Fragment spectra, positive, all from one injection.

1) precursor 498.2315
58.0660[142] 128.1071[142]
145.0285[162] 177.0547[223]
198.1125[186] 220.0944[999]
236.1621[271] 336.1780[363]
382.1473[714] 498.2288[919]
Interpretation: Losses from the precursor: C6H10O5 to 336.1780. Low-mass fragments fit 128.1071 C7H14NO+. Formula candidates: C22H37NNaO10+ (92% of fragment height). Collision energy 27.5.

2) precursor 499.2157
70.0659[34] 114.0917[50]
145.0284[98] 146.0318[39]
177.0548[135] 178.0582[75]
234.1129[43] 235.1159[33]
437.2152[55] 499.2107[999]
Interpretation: Low-mass fragments fit 114.0917 C6H12NO+. Collision energy 27.5.

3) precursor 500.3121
84.0814[146][C5H10N+] 112.1124[85][C7H14N+]
128.1071[158][C7H14NO+] 146.0600[86][C9H8NO+]
188.0706[119][C11H10NO2+] 278.2113[197][C17H28NO2+]
296.2219[214][C17H30NO3+] 464.2908[118][C28H38N3O3+ (loss of 2 H2O)]
482.3015[433][C28H40N3O4+ (loss of H2O)] 500.3130[999][C28H42N3O5+ (precursor)]
Interpretation: Ion C28H42N3O5+, likely [M+H]+ of C28H41N3O5; structure open. Class: Carboxylic acids and derivatives. Estimated probability 0.88. Collision energy 27.5.

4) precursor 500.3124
58.0660[61][C3H8N+] 84.0814[148][C5H10N+]
93.0706[44][C7H9+] 159.0920[45][C10H11N2+]
188.0703[62][C11H10NO2+] 278.2115[83][C17H28NO2+]
296.2217[260][C17H30NO3+] 314.2324[128][C17H32NO4+]
482.3014[169][C28H40N3O4+ (loss of H2O)] 500.3129[999][C28H42N3O5+ (precursor)]
Interpretation: Ion C28H42N3O5+, likely [M+H]+ of C28H41N3O5; structure open. Class: Carboxylic acids and derivatives. Estimated probability 0.88. Collision energy 27.5.

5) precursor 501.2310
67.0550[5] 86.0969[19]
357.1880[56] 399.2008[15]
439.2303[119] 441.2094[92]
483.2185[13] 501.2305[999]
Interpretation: Losses from the precursor: C2H4O2 to 441.2094. Low-mass fragments fit 86.0969 C5H12N+. Often a marker: 86.0969 (leucine or isoleucine immonium); isomers are possible. Collision energy 27.5.

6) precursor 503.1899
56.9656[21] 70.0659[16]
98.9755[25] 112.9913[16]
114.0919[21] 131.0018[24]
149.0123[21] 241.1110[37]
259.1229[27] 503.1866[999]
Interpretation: Low-mass fragments fit 114.0919 C6H12NO+. Collision energy 27.5.

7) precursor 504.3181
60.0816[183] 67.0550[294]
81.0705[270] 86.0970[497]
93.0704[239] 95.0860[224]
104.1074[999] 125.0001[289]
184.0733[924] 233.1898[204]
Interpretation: Low-mass fragments fit 104.1074 C5H14NO+, 95.0860 C7H11+, 93.0704 C7H9+, 86.0970 C5H12N+. Often a marker: 104.1074 (choline); isomers are possible. Collision energy 27.5.

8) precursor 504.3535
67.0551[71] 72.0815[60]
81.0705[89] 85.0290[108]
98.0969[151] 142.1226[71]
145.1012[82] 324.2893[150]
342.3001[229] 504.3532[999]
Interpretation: Losses from the precursor: C6H10O5 to 342.3001, C6H12O6 to 324.2893. Formula candidates: C26H50NO8+ (65% of fragment height). If right, neutral C26H49NO8, [M+H]+. Under C26H50NO8+: assigned ions: 342.3001 C20H40NO3+, 324.2893 C20H38NO2+, 145.1012 C11H13+, 142.1226 C8H16NO+, 98.0969 C6H12N+, 85.0290 C4H5O2+, 81.0705 C6H9+, 72.0815 C4H10N+, 67.0551 C5H7+. Collision energy 27.5.

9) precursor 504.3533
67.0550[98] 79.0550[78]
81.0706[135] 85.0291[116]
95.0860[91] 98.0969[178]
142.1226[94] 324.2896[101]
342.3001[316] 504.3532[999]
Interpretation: Losses from the precursor: C6H10O5 to 342.3001, C6H12O6 to 324.2896. Low-mass fragments fit 142.1226 C8H16NO+, 98.0969 C6H12N+, 95.0860 C7H11+, 85.0291 C4H5O2+. Collision energy 27.5.

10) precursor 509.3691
55.0551[221][C4H7+] 67.0551[301][C5H7+]
69.0706[566][C5H9+] 81.0706[999][C6H9+]
83.0862[378][C6H11+] 95.0860[966][C7H11+]
109.1015[592][C8H13+] 111.1172[242][C8H15+]
123.1171[323][C9H15+] 293.2834[279]
Interpretation: Tentative composition C26H53O9+. Estimated probability 0.58. Collision energy 27.5.

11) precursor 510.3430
81.0706[96][C6H9+] 84.0815[344][C5H10N+]
91.0549[198][C7H7+] 95.0861[78][C7H11+]
117.0702[120][C9H9+] 128.1072[201][C7H14NO+]
131.0857[201][C10H11+] 330.2790[173][C22H36NO+]
348.2897[999][C22H38NO2+] 510.3462[285][C28H48NO7+ (precursor)]
Interpretation: Ion C28H48NO7+, likely [M+H]+ of C28H47NO7; structure open. Estimated probability 0.84. Collision energy 27.5.

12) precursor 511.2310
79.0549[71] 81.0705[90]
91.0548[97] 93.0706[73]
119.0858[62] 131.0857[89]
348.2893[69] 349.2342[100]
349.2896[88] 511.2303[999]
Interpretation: Low-mass fragments fit 131.0857 C10H11+, 119.0858 C9H11+, 91.0548 C7H7+, 81.0705 C6H9+. Often a marker: 91.0548 (benzyl or tropylium); isomers are possible. Collision energy 27.5.

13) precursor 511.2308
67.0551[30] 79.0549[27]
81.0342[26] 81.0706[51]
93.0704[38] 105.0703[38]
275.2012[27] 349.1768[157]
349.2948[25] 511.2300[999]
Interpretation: Low-mass fragments fit 105.0703 C8H9+, 93.0704 C7H9+. Collision energy 27.5.

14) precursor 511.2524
349.1987[768][C18H30NaO5+] 511.2508[999][C24H40NaO10+ (precursor)]
Interpretation: Tentative composition C24H40NaO10+. Estimated probability 0.51. Collision energy 27.5.

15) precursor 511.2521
349.1986[843][C18H30NaO5+] 511.2502[999][C24H40NaO10+ (precursor)]
Interpretation: Tentative composition C24H40NaO10+. Estimated probability 0.51. Collision energy 27.5.

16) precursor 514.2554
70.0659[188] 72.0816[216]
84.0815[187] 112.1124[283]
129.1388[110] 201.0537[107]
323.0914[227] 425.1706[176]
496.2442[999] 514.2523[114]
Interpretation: Losses from the precursor: H2O to 496.2442. Formula candidates: C27H36N3O7+ (65% of fragment height). If right, neutral C27H35N3O7, [M+H]+. Under C27H36N3O7+: fragment formulas: 496.2442 C27H34N3O6+, 425.1706 C23H25N2O6+, 323.0914 C19H15O5+, 129.1388 C7H17N2+, 112.1124 C7H14N+, 84.0815 C5H10N+, 72.0816 C4H10N+, 70.0659 C4H8N+. Collision energy 27.5.

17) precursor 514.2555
70.0659[260][C4H8N+] 72.0816[304][C4H10N+]
84.0815[275][C5H10N+] 112.1124[306][C7H14N+]
137.0598[150][C8H9O2+] 155.1178[126][C8H15N2O+]
259.0966[186][C15H15O4+] 265.0859[131][C17H13O3+]
496.2442[451][C27H34N3O6+ (loss of H2O)] 514.2534[999][C27H36N3O7+ (precursor)]
Interpretation: Tentative composition C27H36N3O7+. Estimated probability 0.82. Collision energy 27.5.

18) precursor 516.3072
58.0660[304][C3H8N+] 136.1121[33][C9H14N+]
144.0810[32][C10H10N+] 146.0599[58][C9H8NO+]
159.0917[82][C10H11N2+] 188.0706[127][C11H10NO2+]
294.2064[48][C17H28NO3+] 312.2168[53][C17H30NO4+]
330.2273[135][C17H32NO5+] 516.3068[999][C28H42N3O6+ (precursor)]
Interpretation: Tentative composition C28H42N3O6+. Estimated probability 0.84. Collision energy 27.5.

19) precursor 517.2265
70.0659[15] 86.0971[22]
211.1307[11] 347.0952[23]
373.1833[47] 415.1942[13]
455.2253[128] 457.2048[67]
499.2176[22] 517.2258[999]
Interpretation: Losses from the precursor: H2O to 499.2176, C2H4O2 to 457.2048. Low-mass fragments fit 86.0971 C5H12N+. Often a marker: 86.0971 (leucine or isoleucine immonium); isomers are possible. Collision energy 27.5.

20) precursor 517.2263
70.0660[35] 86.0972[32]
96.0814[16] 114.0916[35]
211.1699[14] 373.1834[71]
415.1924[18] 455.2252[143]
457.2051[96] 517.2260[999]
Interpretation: Losses from the precursor: C2H4O2 to 457.2051. Low-mass fragments fit 114.0916 C6H12NO+, 96.0814 C6H10N+. Collision energy 27.5.

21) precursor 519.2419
81.0706[23][C6H9+] 85.0291[21][C4H5O2+]
93.0706[18][C7H9+] 95.0862[18][C7H11+]
213.1460[32][C10H22NaO3+] 357.2838[23]
375.1991[80][C16H32NaO8+] 457.2409[175][C21H38NaO9+ (loss of CH2O3)]
459.2202[98][C20H36NaO10+ (loss of C2H4O2)] 519.2411[999][C22H40NaO12+ (precursor)]
Interpretation: Tentative composition C22H40NaO12+. Estimated probability 0.77. Collision energy 27.5.

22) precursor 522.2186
69.0343[111][C4H5O+] 85.0291[773][C4H5O2+]
97.0289[230][C5H5O2+] 121.0651[142][C8H9O+]
127.0391[204][C6H7O3+] 140.0468[222][C7H8O3+•]
145.0497[406][C6H9O4+] 149.0598[168][C9H9O2+]
163.0603[157][C6H11O5+] 181.0860[999][C10H13O3+]
Interpretation: Tentatively C=CCc1cc(OC)c(OC2OC(CO)C(O)C(O)C2O)c(OC2OC(CO)C(O)C(O)C2O)c1 or a related isomer (C22H32O13, [M+NH4]+). Class: Organooxygen compounds. Estimated probability 0.51. Collision energy 27.5.

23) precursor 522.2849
60.0816[227][C3H10N+] 86.0971[605][C5H12N+]
87.1003[168] 104.1074[972][C5H14NO+]
105.1107[271] 125.0001[357][C2H6O4P+]
184.0734[999][C5H15NO4P+] 185.0770[375]
186.0779[240] 337.2736[323][C21H37O3+]
Interpretation: Tentatively the lipid LPS 18:2 (C24H44NO9P, [M+H]+). Estimated probability 0.52. Collision energy 27.5.

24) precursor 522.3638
57.0344[53][C3H5O+] 67.0550[48][C5H7+]
69.0343[67][C4H5O+] 81.0706[67][C6H9+]
85.0290[119][C4H5O2+] 98.0969[135][C6H12N+]
142.1226[61][C8H16NO+] 342.3000[55][C20H40NO3+]
360.3109[137][C20H42NO4+] 522.3635[999][C26H52NO9+ (precursor)]
Interpretation: Tentative composition C26H52NO9+. Estimated probability 0.78. Collision energy 27.5.

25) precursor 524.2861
69.0344[55][C4H5O+] 70.0660[95][C4H8N+]
85.0291[84][C4H5O2+] 97.0289[36][C5H5O2+]
123.0444[104][C7H7O2+] 140.1069[37][C8H14NO+]
149.0600[87][C9H9O2+] 344.2219[214][C21H30NO3+]
362.2326[519][C21H32NO4+] 524.2840[999][C27H42NO9+ (precursor)]
Interpretation: Tentative composition C27H42NO9+. Estimated probability 0.65. Collision energy 27.5.

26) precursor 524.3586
72.0816[203][C4H10N+] 81.0705[188][C6H9+]
85.0292[85][C4H5O2+] 91.0548[266][C7H7+]
98.0970[110][C6H12N+] 117.0703[187][C9H9+]
131.0860[112][C10H11+] 344.2949[395][C23H38NO+]
362.3052[655][C23H40NO2+] 524.3583[999][C29H50NO7+ (precursor)]
Interpretation: Ion C29H50NO7+, likely [M+H]+ of C29H49NO7; structure open. Estimated probability 0.88. Collision energy 27.5.

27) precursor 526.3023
70.0659[63][C4H8N+] 85.0290[73][C4H5O2+]
123.0443[118][C7H7O2+] 127.0994[59]
140.1069[73][C8H14NO+] 328.2271[93][C21H30NO2+]
346.2377[429][C21H32NO3+] 364.2475[156][C21H34NO4+]
508.2909[74][C27H42NO8+ (loss of H2O)] 526.3010[999][C27H44NO9+ (precursor)]
Interpretation: Tentative composition C27H44NO9+. Estimated probability 0.57. Collision energy 27.5.

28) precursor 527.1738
103.0546[106][C8H7+] 131.0492[358][C9H7O+]
163.0755[57][C10H11O2+] 185.0573[99][C10H10NaO2+]
203.0526[28][C6H12NaO6+] 349.1259[27][C16H22NaO7+]
527.1731[999][C22H32NaO13+ (precursor)]
Interpretation: Tentatively COc1cc(C=CCOC2OC(CO)C(O)C(O)C2O)ccc1OC1OC(CO)C(O)C(O)C1O or a related isomer (C22H32O13, [M+Na]+). Class: Fatty Acyls. Estimated probability 0.51. Collision energy 27.5.

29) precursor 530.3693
67.0551[81][C5H7+] 81.0706[97][C6H9+]
85.0290[102][C4H5O2+] 91.0548[73][C7H7+]
93.0704[72][C7H9+] 98.0969[172][C6H12N+]
142.1227[82][C8H16NO+] 350.3051[173][C22H40NO2+]
368.3158[177][C22H42NO3+] 530.3689[999][C28H52NO8+ (precursor)]
Interpretation: Ion C28H52NO8+, likely [M+H]+ of C28H51NO8; structure open. Estimated probability 0.77. Collision energy 27.5.

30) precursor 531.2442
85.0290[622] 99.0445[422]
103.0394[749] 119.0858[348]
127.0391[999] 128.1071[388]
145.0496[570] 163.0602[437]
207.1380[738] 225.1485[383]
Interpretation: Losses from the precursor: C12H20O10 to 207.1380. Low-mass fragments fit 163.0602 C6H11O5+, 145.0496 C6H9O4+, 128.1071 C7H14NO+, 127.0391 C6H7O3+, 119.0858 C9H11+, 103.0394 C4H7O3+, 99.0445 C5H7O2+, 85.0290 C4H5O2+. Often a marker: 163.0602 (hexose oxonium); isomers are possible. Collision energy 27.5.

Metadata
Species named by the depositors: Pinellia ternata
Acquired on: Q Exactive
Project: Reference metabolome of Pinellia ternata, several tissues, redundant spectra removed
